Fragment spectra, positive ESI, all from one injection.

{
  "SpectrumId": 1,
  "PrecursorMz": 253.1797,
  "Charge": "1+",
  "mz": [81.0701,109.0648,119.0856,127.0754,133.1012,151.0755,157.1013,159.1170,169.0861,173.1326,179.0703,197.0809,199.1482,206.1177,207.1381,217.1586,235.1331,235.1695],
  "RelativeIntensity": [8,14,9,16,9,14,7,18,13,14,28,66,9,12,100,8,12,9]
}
C15H25O3+; most likely C15H24O3 as [M+H]+. No structure assigned. Confidence 0.81. It comes off at 495 s.
Assigned peaks: 81.0701: C6H9+ | 109.0648: C7H9O+ | 119.0856: C9H11+ | 127.0754: C7H11O2+ | 133.1012: C10H13+ | 151.0755: C9H11O2+ | 157.1013: C12H13+ (loss of C3H12O3) | 159.1170: C12H15+ (loss of C3H10O3) | 169.0861: C9H13O3+ (loss of C6H12) | 173.1326: C13H17+ (loss of C2H8O3) | 199.1482: C15H19+ (loss of 3 H2O) | 207.1381: C13H19O2+ (loss of C2H6O) | 217.1586: C15H21O+ (loss of 2 H2O) | 235.1695: C15H23O2+ (loss of H2O)

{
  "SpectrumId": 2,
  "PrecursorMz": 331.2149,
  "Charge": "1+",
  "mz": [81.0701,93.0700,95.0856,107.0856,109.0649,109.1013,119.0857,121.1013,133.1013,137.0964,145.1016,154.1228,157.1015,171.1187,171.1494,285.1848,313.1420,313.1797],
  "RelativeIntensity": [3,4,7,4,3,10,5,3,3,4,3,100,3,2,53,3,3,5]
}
Small ions: 171.1494 C9H19N2O+, 154.1228 C9H16NO+, 109.1013 C8H13+, 95.0856 C7H11+. No formula scored well. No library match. It comes off at 512 s.

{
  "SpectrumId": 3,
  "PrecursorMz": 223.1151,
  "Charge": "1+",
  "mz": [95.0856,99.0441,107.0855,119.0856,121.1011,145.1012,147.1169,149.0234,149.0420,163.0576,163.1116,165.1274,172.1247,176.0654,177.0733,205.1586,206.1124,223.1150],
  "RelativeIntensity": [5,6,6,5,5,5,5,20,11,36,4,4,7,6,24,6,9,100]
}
Composition C13H19OS+; not identified further. This scan alone may not settle the call. Confidence 0.95. It comes off at 488 s.
Assigned peaks: 95.0856: C7H11+ | 107.0855: C8H11+ | 119.0856: C9H11+ | 121.1011: C9H13+ | 145.1012: C11H13+ (loss of C2H6OS) | 147.1169: C11H15+ (loss of C2H4OS) | 149.0420: C9H9S+ (loss of C4H10O) | 163.0576: C10H11S+ (loss of C3H8O) | 163.1116: C11H15O+ (loss of C2H4S) | 165.1274: C11H17O+ (loss of C2H2S) | 172.1247: C13H16+• | 176.0654: C11H12S+• | 177.0733: C11H13S+ (loss of C2H6O) | 206.1124: C13H18S+• | 223.1150: C13H19OS+ (precursor)

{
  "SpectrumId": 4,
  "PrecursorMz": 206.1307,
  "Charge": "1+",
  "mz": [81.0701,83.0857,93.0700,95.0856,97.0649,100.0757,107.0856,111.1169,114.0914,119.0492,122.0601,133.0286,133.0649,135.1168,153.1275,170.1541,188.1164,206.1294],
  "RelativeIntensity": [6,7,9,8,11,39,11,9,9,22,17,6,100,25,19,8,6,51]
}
Small ions: 170.1541 C10H20NO+, 153.1275 C10H17O+, 135.1168 C10H15+, 122.0601 C7H8NO+, 114.0914 C6H12NO+, 111.1169 C8H15+, 107.0856 C8H11+, 100.0757 C5H10NO+, 97.0649 C6H9O+, 95.0856 C7H11+, 93.0700 C7H9+, 83.0857 C6H11+, 81.0701 C6H9+. No formula scored well. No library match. It comes off at 522 s.

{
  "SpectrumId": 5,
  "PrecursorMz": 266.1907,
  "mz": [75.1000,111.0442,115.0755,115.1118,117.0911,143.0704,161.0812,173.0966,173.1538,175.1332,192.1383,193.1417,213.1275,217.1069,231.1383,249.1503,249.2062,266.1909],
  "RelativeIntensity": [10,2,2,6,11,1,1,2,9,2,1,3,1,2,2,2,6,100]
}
Small ions: 173.1538 C10H21O2+, 117.0911 C6H13O2+, 115.1118 C7H15O+. No formula scored well. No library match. It comes off at 484 s.

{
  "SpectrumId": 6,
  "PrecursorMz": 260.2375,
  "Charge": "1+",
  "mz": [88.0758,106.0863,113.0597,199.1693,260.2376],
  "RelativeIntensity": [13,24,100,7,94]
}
Tentative composition C18H30N+. This ion alone may not settle the call. Some main peaks are unassigned, so the spectrum may be mixed. It comes off at 506 s.

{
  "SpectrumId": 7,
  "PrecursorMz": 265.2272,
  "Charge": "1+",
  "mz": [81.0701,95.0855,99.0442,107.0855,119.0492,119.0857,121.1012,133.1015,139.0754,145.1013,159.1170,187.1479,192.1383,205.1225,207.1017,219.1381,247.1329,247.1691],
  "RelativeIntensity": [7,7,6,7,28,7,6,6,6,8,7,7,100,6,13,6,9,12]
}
Tentative composition C16H29N2O+. The call may need more than this one scan. Confidence 0.53. It comes off at 482 s.
Assigned peaks: 81.0701: C6H9+ | 95.0855: C7H11+ | 107.0855: C8H11+ | 119.0492: C8H7O+ | 119.0857: C9H11+ | 121.1012: C9H13+ | 133.1015: C10H13+ | 145.1013: C11H13+ | 187.1479: C14H19+ (loss of C2H10N2O) | 192.1383: C12H18NO+ (loss of C4H11N)

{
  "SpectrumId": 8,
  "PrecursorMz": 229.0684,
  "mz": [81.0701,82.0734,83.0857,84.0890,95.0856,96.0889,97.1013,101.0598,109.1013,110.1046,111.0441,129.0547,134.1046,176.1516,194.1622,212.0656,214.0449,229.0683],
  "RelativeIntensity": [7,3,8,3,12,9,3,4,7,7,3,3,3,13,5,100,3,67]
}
Tentative composition C14H13OS+. Confidence 0.65. It comes off at 505 s.
Assigned peaks: 81.0701: C6H9+ | 212.0656: C14H12S+• | 229.0683: C14H13OS+ (precursor)

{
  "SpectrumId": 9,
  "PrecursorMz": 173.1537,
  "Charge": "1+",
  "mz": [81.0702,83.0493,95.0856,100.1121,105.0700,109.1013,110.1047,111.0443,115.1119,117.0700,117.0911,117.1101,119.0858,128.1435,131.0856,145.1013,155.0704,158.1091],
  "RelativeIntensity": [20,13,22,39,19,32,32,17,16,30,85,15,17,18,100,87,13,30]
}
Losses from the precursor: C4H8 to 117.0911. Small ions: 128.1435 C8H18N+, 117.0911 C6H13O2+, 115.1119 C7H15O+, 100.1121 C6H14N+. No formula scored well. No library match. It comes off at 498 s.

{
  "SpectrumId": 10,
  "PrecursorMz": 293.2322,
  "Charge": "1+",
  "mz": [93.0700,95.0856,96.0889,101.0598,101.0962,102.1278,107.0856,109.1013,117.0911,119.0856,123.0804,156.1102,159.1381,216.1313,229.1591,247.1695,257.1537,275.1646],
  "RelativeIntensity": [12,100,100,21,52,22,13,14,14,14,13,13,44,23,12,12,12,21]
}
C15H33O5+; most likely C15H32O5 as [M+H]+. No structure assigned. Likely class: Organooxygen compounds. This scan alone may not settle the call. Confidence 0.89. It comes off at 486 s.
Assigned peaks: 93.0700: C7H9+ | 95.0856: C7H11+ | 101.0598: C5H9O2+ | 101.0962: C6H13O+ | 107.0856: C8H11+ | 109.1013: C8H13+ | 117.0911: C6H13O2+ | 119.0856: C9H11+ | 123.0804: C8H11O+ | 159.1381: C9H19O2+

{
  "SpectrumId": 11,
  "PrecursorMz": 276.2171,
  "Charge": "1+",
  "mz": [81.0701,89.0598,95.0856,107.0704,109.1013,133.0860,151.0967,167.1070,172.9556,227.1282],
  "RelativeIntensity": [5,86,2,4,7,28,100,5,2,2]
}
Tentative composition C14H30NO4+. Confidence 0.83. It comes off at 500 s.
Assigned peaks: 81.0701: C6H9+ | 109.1013: C8H13+ | 151.0967: C6H15O4+
Possible structures for C14H26O4 [M+NH4]+ (probability): 2-[2-(2-octa-2,7-dienoxyethoxy)ethoxy]ethanol, C=CCCCC=CCOCCOCCOCCO 0.17 | other 0.83

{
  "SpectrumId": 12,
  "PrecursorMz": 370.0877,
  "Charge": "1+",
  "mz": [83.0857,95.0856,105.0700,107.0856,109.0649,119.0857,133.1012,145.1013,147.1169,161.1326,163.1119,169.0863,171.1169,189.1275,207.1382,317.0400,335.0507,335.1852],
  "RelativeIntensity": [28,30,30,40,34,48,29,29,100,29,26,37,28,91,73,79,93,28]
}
Losses from the precursor: H2O + NH3 to 335.0507. Small ions: 169.0863 C9H13O3+, 163.1119 C11H15O+, 161.1326 C12H17+, 147.1169 C11H15+, 145.1013 C11H13+, 133.1012 C10H13+, 119.0857 C9H11+, 109.0649 C7H9O+, 107.0856 C8H11+, 105.0700 C8H9+, 95.0856 C7H11+, 83.0857 C6H11+. Formula candidates: C17H21ClNO4S+ (96% of fragment height). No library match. It comes off at 506 s.

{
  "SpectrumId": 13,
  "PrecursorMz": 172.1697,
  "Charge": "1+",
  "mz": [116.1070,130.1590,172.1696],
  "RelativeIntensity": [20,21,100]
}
C10H22NO+; most likely C10H21NO as [M+H]+. No structure assigned. Likely class: Carboxylic acids and derivatives. Confidence 0.99. It comes off at 509 s.
Assigned peaks: 116.1070: C6H14NO+ (loss of C4H8) | 130.1590: C8H20N+ (loss of C2H2O) | 172.1696: C10H22NO+ (precursor)
Possible structures for C10H21NO [M+H]+ (probability): N,N-Dibutylacetamide, CCCCN(CCCC)C(C)=O 0.39 | other 0.61

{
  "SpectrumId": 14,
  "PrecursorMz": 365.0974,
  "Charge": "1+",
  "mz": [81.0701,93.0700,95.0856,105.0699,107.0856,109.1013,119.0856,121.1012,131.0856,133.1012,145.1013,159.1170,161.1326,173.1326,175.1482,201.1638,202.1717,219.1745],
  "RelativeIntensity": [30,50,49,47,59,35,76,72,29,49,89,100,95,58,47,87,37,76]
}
Small ions: 161.1326 C12H17+, 159.1170 C12H15+, 145.1013 C11H13+, 133.1012 C10H13+, 131.0856 C10H11+, 121.1012 C9H13+, 119.0856 C9H11+, 109.1013 C8H13+, 107.0856 C8H11+, 105.0699 C8H9+, 95.0856 C7H11+, 93.0700 C7H9+, 81.0701 C6H9+. Formula candidates: C19H22ClO3S+ (94% of fragment height); C16H17N2O8+ (79% of fragment height). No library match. It comes off at 493 s.

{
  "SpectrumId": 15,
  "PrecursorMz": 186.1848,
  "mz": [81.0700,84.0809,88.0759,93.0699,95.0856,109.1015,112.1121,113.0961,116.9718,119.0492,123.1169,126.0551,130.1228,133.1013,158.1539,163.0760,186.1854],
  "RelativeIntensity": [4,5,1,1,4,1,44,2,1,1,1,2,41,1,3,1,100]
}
C11H24NO+; most likely C11H23NO as [M+H]+. No structure assigned. Confidence 0.85. It comes off at 481 s.
Assigned peaks: 81.0700: C6H9+ | 84.0809: C5H10N+ | 95.0856: C7H11+ (loss of C4H13NO) | 112.1121: C7H14N+ (loss of C4H10O) | 130.1228: C7H16NO+ (loss of C4H8) | 158.1539: C9H20NO+ (loss of C2H4) | 186.1854: C11H24NO+ (precursor)

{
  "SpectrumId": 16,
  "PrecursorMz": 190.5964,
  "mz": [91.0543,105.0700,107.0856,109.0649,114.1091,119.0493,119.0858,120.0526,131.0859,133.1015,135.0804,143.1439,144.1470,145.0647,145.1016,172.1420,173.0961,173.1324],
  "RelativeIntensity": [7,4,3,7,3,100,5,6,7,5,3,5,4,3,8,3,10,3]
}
No formula scored well. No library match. It comes off at 479 s.

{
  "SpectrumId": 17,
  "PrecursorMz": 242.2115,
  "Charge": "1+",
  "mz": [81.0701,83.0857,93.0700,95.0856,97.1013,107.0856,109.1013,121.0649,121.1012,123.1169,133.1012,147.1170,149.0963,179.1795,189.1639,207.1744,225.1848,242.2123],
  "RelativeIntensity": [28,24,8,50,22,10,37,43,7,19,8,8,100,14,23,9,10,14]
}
Composition C14H28NO2+; not identified further. Confidence 0.91. It comes off at 513 s.
Assigned peaks: 81.0701: C6H9+ | 83.0857: C6H11+ | 93.0700: C7H9+ | 95.0856: C7H11+ | 97.1013: C7H13+ | 107.0856: C8H11+ | 109.1013: C8H13+ | 121.0649: C8H9O+ | 121.1012: C9H13+ | 123.1169: C9H15+ | 133.1012: C10H13+ | 147.1170: C11H15+ (loss of C3H13NO2) | 179.1795: C13H23+ (loss of CH5NO2) | 189.1639: C14H21+ (loss of 2 H2O + NH3) | 207.1744: C14H23O+ (loss of H2O + NH3) | 225.1848: C14H25O2+ (loss of NH3) | 242.2123: C14H28NO2+ (precursor)

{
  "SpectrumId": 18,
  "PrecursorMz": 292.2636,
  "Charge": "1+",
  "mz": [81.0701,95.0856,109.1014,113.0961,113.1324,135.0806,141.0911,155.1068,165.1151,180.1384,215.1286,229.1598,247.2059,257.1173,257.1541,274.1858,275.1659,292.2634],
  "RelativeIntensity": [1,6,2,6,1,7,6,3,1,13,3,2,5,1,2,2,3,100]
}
C19H34NO+; most likely C19H33NO as [M+H]+. No structure assigned. Confidence 0.85. It comes off at 512 s.
Assigned peaks: 81.0701: C6H9+ | 95.0856: C7H11+ | 109.1014: C8H13+ | 113.0961: C7H13O+ | 113.1324: C8H17+ | 135.0806: C9H11O+ | 180.1384: C11H18NO+ | 247.2059: C17H27O+ (loss of C2H7N) | 292.2634: C19H34NO+ (precursor)

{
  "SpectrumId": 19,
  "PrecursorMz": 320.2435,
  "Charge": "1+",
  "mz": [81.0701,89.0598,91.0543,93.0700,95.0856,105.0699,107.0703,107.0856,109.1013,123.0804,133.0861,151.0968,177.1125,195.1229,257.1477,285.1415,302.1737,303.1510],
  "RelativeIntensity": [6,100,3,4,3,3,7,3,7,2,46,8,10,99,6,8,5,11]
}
C16H34NO5+; most likely C16H30O5 as [M+NH4]+. No structure assigned. Confidence 0.86. It comes off at 509 s.
Assigned peaks: 81.0701: C6H9+ | 89.0598: C4H9O2+ | 93.0700: C7H9+ | 107.0703: C4H11O3+ | 109.1013: C8H13+ | 133.0861: C6H13O3+ | 151.0968: C6H15O4+ | 177.1125: C8H17O4+ | 195.1229: C8H19O5+
Possible structures for C16H30O5 [M+NH4]+ (probability): 2-[2-[2-(2-octa-2,7-dienoxyethoxy)ethoxy]ethoxy]ethanol, C=CCCCC=CCOCCOCCOCCOCCO 0.18 | OCCOCCOCCOCCOC1CCC=CCCC1 (in silico) 0.04 | other 0.78

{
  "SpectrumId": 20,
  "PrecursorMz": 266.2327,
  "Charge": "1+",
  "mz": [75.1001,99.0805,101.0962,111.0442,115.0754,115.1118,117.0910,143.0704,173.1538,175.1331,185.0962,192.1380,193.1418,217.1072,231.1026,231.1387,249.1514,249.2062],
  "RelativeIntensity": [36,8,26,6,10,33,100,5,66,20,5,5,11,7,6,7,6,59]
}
Tentatively Tri(propylene glycol) butyl ether, CCCCOCC(C)OCC(C)OCC(C)O or a related isomer (C13H28O4, [M+NH4]+). Likely class: Organooxygen compounds. Confidence 0.55. It comes off at 485 s.
Assigned peaks: 99.0805: C6H11O+ | 101.0962: C6H13O+ | 115.0754: C6H11O2+ | 115.1118: C7H15O+ | 117.0910: C6H13O2+ | 173.1538: C10H21O2+ (loss of C3H11NO2) | 249.2062: C13H29O4+ (loss of NH3)

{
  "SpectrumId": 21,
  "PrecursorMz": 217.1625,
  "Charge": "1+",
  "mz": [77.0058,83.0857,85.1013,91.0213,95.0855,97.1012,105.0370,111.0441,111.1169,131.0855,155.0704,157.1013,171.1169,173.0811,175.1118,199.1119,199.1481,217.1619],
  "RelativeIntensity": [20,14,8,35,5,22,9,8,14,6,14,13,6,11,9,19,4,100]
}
C12H25OS+; most likely C12H24OS as [M+H]+. No structure assigned. This scan alone may not settle the call. Confidence 0.85. It comes off at 522 s.
Assigned peaks: 77.0058: C2H5OS+ | 83.0857: C6H11+ | 85.1013: C6H13+ | 91.0213: C3H7OS+ | 95.0855: C7H11+ | 97.1012: C7H13+ | 105.0370: C4H9OS+ | 111.1169: C8H15+ | 217.1619: C12H25OS+ (precursor)

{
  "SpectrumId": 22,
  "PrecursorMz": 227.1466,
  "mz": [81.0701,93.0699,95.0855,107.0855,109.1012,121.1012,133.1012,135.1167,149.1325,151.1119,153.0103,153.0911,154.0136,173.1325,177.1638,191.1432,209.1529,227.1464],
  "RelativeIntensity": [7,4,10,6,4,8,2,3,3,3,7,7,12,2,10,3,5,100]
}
C13H23OS+; most likely C13H22OS as [M+H]+. No structure assigned. Confidence 0.82. It comes off at 494 s.
Assigned peaks: 81.0701: C6H9+ | 93.0699: C7H9+ | 95.0855: C7H11+ | 107.0855: C8H11+ | 109.1012: C8H13+ | 121.1012: C9H13+ | 133.1012: C10H13+ (loss of C3H10OS) | 135.1167: C10H15+ (loss of C3H8OS) | 149.1325: C11H17+ (loss of C2H6OS) | 151.1119: C10H15O+ (loss of C3H8S) | 173.1325: C13H17+ (loss of H6OS) | 177.1638: C13H21+ (loss of H2OS) | 191.1432: C13H19O+ (loss of H4S) | 227.1464: C13H23OS+ (precursor)

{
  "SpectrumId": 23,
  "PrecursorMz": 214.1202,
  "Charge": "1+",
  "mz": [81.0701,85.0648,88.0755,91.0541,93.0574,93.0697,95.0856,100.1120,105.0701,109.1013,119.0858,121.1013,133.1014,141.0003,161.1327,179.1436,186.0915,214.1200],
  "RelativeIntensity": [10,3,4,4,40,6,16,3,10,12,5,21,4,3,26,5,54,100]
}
C12H17NNaO+; most likely C12H17NO as [M+Na]+. No structure assigned. Confidence 0.71. It comes off at 482 s.
Assigned peaks: 81.0701: C6H9+ | 85.0648: C5H9O+ | 88.0755: C4H10NO+ | 91.0541: C7H7+ | 93.0574: C6H7N+• | 93.0697: C7H9+ | 95.0856: C7H11+ | 100.1120: C6H14N+ | 105.0701: C8H9+ | 109.1013: C8H13+ | 119.0858: C9H11+ (loss of C3H6NNaO) | 121.1013: C9H13+ (loss of C3H4NNaO) | 133.1014: C10H13+ (loss of C2H4NNaO) | 161.1327: C12H17+ (loss of NNaO) | 214.1200: C12H17NNaO+ (precursor)

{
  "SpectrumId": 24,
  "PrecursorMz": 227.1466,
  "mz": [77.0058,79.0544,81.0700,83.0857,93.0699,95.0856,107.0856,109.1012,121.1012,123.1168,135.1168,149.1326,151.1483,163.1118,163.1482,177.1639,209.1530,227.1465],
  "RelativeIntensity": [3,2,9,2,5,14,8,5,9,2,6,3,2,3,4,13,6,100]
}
C13H23OS+; most likely C13H22OS as [M+H]+. No structure assigned. Confidence 0.85. It comes off at 522 s.
Assigned peaks: 77.0058: C2H5OS+ | 79.0544: C6H7+ | 81.0700: C6H9+ | 83.0857: C6H11+ | 93.0699: C7H9+ | 95.0856: C7H11+ | 107.0856: C8H11+ | 109.1012: C8H13+ | 121.1012: C9H13+ | 123.1168: C9H15+ | 135.1168: C10H15+ (loss of C3H8OS) | 149.1326: C11H17+ (loss of C2H6OS) | 151.1483: C11H19+ (loss of C2H4OS) | 163.1118: C11H15O+ (loss of C2H8S) | 163.1482: C12H19+ (loss of CH4OS) | 177.1639: C13H21+ (loss of H2OS) | 227.1465: C13H23OS+ (precursor)

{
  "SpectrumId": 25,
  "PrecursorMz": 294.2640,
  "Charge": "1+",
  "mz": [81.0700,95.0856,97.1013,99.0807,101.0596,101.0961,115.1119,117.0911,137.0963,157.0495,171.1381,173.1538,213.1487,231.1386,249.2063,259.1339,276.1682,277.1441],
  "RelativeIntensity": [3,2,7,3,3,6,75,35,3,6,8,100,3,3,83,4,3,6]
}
C15H36NO4+; most likely C15H32O4 as [M+NH4]+. No structure assigned. Confidence 0.90. It comes off at 496 s.
Assigned peaks: 97.1013: C7H13+ | 101.0961: C6H13O+ | 115.1119: C7H15O+ | 117.0911: C6H13O2+ | 249.2063: C13H29O4+ (loss of C2H7N)
Possible structures for C15H32O4 [M+NH4]+ (probability): 1-[2-[2-(2-ethoxypropoxy)propoxy]propoxy]butane, CCCCOCC(C)OCC(C)OCC(C)OCC 0.11 | other 0.89

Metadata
Source given for the study: environmental samples
Acquired on: Q Exactive
Study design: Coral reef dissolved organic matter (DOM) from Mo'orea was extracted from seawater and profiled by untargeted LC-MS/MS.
Material: seawater DOM (PPL extract)
Setting: coral reef, Mo'orea
Method: Q Exactive LC-MS/MS, PPL extract
Data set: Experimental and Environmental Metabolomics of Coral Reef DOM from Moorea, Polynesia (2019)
